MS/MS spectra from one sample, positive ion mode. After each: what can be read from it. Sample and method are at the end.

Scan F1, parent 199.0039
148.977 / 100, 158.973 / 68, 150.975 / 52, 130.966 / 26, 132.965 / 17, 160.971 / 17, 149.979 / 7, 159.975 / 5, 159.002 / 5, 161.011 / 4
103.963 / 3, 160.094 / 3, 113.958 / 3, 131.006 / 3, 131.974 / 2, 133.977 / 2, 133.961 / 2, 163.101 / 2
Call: Reads as inorganic or metal-containing ion. Observed at 14.9 min.

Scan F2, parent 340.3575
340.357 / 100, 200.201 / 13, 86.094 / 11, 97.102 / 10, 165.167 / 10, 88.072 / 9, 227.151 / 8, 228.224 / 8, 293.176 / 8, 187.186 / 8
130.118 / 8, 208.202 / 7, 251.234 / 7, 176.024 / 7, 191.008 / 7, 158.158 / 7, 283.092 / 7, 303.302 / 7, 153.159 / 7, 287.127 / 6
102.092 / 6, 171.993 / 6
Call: Ion formula probably C22H46NO+. Observed at 13.0 min.

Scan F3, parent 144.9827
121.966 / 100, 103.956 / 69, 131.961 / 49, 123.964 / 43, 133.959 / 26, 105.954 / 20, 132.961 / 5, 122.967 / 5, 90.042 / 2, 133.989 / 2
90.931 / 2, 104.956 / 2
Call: Reads as inorganic or metal-containing ion. Observed at 13.2 min.

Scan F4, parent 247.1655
124.087 / 100 C6H10N3+, 148.086 / 36 C8H10N3+ (loss of C4H9N3), 107.059 / 17, 165.110 / 9, 112.054 / 8, 230.142 / 8, 150.072 / 7, 204.113 / 7, 162.904 / 7, 117.947 / 6
150.977 / 6, 206.130 / 6, 125.089 / 6, 164.129 / 6, 117.033 / 6, 161.094 / 6, 164.996 / 6, 146.099 / 5, 123.093 / 5, 174.075 / 5
181.953 / 5, 204.947 / 5
Call: Ion formula probably C12H19N6+. A better scan would help confirm this. Observed at 12.9 min.

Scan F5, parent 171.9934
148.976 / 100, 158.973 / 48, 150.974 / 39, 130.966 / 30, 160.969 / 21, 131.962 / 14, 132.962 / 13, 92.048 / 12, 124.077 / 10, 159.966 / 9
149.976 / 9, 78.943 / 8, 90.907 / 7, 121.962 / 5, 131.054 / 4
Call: Reads as inorganic or metal-containing ion. Observed at 14.5 min.

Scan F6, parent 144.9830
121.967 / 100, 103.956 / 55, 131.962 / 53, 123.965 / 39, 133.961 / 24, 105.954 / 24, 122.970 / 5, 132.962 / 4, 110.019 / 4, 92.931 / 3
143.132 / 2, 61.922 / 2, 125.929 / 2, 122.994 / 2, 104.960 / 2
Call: Reads as inorganic or metal-containing ion. Observed at 13.8 min.

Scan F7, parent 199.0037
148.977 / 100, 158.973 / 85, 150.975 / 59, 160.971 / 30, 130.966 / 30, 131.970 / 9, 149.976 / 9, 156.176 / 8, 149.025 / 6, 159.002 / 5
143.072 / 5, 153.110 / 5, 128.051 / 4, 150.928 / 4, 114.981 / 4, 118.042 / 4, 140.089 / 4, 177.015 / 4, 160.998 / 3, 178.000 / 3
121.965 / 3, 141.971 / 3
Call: Reads as inorganic or metal-containing ion. Observed at 13.8 min.

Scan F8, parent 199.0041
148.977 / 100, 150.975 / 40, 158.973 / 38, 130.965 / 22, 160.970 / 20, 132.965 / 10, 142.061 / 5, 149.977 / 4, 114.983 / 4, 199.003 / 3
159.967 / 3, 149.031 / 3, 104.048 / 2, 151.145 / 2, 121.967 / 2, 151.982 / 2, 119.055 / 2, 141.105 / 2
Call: Reads as inorganic or metal-containing ion. Observed at 14.4 min.

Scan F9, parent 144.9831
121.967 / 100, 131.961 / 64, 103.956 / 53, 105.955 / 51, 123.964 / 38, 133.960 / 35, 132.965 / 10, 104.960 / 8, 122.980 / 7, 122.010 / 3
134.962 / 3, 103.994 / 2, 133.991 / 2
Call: Reads as inorganic or metal-containing ion. Observed at 14.9 min.

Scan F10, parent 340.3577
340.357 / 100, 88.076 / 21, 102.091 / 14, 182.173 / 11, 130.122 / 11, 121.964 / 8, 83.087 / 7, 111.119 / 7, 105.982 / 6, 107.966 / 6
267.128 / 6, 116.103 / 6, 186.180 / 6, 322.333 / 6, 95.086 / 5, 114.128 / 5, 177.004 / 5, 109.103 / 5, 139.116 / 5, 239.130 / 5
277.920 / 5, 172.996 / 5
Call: Ion formula probably C22H46NO+. A better scan would help confirm this. Observed at 13.0 min.

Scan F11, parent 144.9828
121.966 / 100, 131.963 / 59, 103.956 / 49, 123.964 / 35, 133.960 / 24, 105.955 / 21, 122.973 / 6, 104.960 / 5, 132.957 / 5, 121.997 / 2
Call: Reads as inorganic or metal-containing ion. Observed at 14.3 min.

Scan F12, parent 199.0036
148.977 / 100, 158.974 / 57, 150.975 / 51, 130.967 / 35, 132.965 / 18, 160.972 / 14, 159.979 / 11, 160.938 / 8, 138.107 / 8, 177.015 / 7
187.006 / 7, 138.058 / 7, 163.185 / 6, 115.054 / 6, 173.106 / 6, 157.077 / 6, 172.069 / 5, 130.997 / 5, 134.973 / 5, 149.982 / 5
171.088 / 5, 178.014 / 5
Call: Reads as inorganic or metal-containing ion. Observed at 13.4 min.

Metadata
Source: Solanum tuberosum
Instrument: maXis Impact
This injection: treatment: raw (unprocessed); flesh color: White; material: potato tuber; strain: Atlantic; method: C18 reversed-phase, positive polarity, maXis Impact
Data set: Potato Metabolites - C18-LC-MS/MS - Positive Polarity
Tags: Potato metabolites
MassIVE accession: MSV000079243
